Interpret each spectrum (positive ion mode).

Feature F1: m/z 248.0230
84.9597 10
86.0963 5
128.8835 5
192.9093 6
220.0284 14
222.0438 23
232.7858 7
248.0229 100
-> Mass differences fit CO to 220.0284. tR 2.4 min.

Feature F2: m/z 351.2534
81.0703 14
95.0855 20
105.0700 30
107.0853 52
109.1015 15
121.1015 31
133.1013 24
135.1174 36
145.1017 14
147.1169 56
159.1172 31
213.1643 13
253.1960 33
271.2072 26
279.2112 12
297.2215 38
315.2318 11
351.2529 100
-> Mass differences fit 2 H2O to 315.2318, 3 H2O to 297.2215. Low-mass fragments fit 159.1172 C12H15+, 147.1169 C11H15+, 145.1017 C11H13+, 133.1013 C10H13+, 121.1015 C9H13+, 109.1015 C8H13+, 107.0853 C8H11+, 105.0700 C8H9+, 95.0855 C7H11+, 81.0703 C6H9+. tR 2.9 min.

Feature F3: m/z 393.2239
66.0436 5
72.0810 38 C4H10N+
78.0697 6
86.0966 48 C5H12N+
114.0914 48 C6H12NO+
120.0806 11 C8H10N+
128.1071 100 C7H14NO+
131.1188 6 C6H15N2O+
136.0758 12 C8H10NO+
167.2184 6
170.0075 6 C6H4NO5+
230.1399 8
231.1711 14 C11H23N2O3+
263.1429 6
273.1801 61 C13H25N2O4+
309.1819 9 C16H25N2O4+ loss of CH8O4
-> C17H33N2O8+; most likely C17H32N2O8 as [M+H]+. No structure assigned. tR 2.7 min.

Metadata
Organism: Rattus
Acquired on: Q Exactive
Preparation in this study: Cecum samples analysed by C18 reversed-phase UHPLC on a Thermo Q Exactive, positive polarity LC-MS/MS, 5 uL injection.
Material: cecum
Method: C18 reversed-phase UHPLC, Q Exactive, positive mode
Study: SEED - Rat Cecum
Keywords: SEED, CMI, rat, cecum
